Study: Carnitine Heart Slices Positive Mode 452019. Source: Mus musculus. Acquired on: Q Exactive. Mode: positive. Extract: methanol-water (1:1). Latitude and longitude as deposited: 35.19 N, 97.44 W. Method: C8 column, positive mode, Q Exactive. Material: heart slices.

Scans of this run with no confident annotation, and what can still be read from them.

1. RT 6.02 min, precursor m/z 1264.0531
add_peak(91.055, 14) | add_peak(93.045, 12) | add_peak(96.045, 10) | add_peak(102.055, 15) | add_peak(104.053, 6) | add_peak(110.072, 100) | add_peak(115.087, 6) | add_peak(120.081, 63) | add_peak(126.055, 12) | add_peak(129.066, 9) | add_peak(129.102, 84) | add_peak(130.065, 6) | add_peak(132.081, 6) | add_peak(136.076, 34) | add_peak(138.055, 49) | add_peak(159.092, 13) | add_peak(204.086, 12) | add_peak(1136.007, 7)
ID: By mass alone: 159.092 C10H11N2+, 132.081 C9H10N+, 130.065 C9H8N+, 129.066 C5H9N2O2+, 120.081 C8H10N+, 115.087 C5H11N2O+, 110.072 C5H8N3+, 102.055 C4H8NO2+, 96.045 C5H6NO+, 93.045 C5H5N2+, 91.055 C7H7+. Possible markers: 120.081 (phenylalanine immonium), 110.072 (histidine immonium).

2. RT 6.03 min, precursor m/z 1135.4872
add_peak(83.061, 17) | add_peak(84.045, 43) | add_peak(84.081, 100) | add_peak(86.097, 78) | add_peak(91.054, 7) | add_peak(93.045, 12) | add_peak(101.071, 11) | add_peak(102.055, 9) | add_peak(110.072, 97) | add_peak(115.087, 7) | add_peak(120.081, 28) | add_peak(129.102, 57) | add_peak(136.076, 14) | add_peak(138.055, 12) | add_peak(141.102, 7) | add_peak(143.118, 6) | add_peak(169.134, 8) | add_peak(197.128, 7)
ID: By mass alone: 120.081 C8H10N+, 115.087 C5H11N2O+, 110.072 C5H8N3+, 102.055 C4H8NO2+, 101.071 C4H9N2O+, 93.045 C5H5N2+, 91.054 C7H7+, 86.097 C5H12N+, 84.081 C5H10N+, 84.045 C4H6NO+, 83.061 C4H7N2+. Possible markers: 120.081 (phenylalanine immonium), 110.072 (histidine immonium), 86.097 (leucine or isoleucine immonium).

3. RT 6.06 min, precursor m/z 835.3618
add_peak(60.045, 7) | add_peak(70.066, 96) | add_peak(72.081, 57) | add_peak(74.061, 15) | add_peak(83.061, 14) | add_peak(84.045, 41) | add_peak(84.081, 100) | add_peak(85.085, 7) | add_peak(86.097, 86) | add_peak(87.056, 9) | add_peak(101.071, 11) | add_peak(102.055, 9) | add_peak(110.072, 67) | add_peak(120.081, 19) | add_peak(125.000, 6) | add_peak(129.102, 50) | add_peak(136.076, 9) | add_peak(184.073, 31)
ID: By mass alone: 120.081 C8H10N+, 110.072 C5H8N3+, 102.055 C4H8NO2+, 101.071 C4H9N2O+, 87.056 C3H7N2O+, 86.097 C5H12N+, 84.081 C5H10N+, 84.045 C4H6NO+, 83.061 C4H7N2+, 74.061 C3H8NO+, 72.081 C4H10N+, 70.066 C4H8N+, 60.045 C2H6NO+. Possible markers: 120.081 (phenylalanine immonium), 110.072 (histidine immonium), 84.081 (lysine or pipecolate immonium).

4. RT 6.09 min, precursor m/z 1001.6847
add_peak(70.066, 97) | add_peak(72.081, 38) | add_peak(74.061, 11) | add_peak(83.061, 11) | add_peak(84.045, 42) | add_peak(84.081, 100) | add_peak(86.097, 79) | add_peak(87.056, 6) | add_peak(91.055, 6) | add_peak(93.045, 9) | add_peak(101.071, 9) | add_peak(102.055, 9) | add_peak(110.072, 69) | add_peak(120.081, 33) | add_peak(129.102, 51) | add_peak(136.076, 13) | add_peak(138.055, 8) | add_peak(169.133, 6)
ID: By mass alone: 120.081 C8H10N+, 110.072 C5H8N3+, 102.055 C4H8NO2+, 101.071 C4H9N2O+, 93.045 C5H5N2+, 91.055 C7H7+, 87.056 C3H7N2O+, 86.097 C5H12N+, 84.081 C5H10N+, 84.045 C4H6NO+, 83.061 C4H7N2+, 74.061 C3H8NO+, 72.081 C4H10N+, 70.066 C4H8N+. Possible markers: 120.081 (phenylalanine immonium), 110.072 (histidine immonium), 84.081 (lysine or pipecolate immonium).

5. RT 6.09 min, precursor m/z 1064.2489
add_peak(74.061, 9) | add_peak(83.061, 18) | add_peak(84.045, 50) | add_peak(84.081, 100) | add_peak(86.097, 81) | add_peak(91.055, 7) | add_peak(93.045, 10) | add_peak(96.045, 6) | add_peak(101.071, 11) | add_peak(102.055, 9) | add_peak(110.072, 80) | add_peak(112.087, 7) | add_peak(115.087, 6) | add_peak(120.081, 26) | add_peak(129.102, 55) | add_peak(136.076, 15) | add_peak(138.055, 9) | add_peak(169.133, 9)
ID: By mass alone: 120.081 C8H10N+, 115.087 C5H11N2O+, 110.072 C5H8N3+, 102.055 C4H8NO2+, 101.071 C4H9N2O+, 96.045 C5H6NO+, 93.045 C5H5N2+, 91.055 C7H7+, 86.097 C5H12N+, 84.081 C5H10N+, 84.045 C4H6NO+, 83.061 C4H7N2+, 74.061 C3H8NO+. Possible markers: 120.081 (phenylalanine immonium), 110.072 (histidine immonium), 86.097 (leucine or isoleucine immonium).

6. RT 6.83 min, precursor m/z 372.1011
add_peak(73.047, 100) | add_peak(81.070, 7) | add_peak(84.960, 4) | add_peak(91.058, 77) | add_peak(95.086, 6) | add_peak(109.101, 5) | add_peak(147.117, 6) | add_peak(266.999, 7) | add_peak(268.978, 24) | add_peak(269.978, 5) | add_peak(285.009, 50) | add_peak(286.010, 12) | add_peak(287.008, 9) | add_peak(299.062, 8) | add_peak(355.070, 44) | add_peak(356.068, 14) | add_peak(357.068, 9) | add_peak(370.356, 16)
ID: Likely siloxane background ion.

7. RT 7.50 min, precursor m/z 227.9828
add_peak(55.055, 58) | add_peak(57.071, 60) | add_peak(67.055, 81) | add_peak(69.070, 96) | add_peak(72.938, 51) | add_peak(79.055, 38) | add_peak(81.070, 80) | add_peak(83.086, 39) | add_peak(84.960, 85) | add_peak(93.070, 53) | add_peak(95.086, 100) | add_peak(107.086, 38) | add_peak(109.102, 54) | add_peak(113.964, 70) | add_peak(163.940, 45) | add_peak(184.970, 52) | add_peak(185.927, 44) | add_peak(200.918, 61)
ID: Unknown.
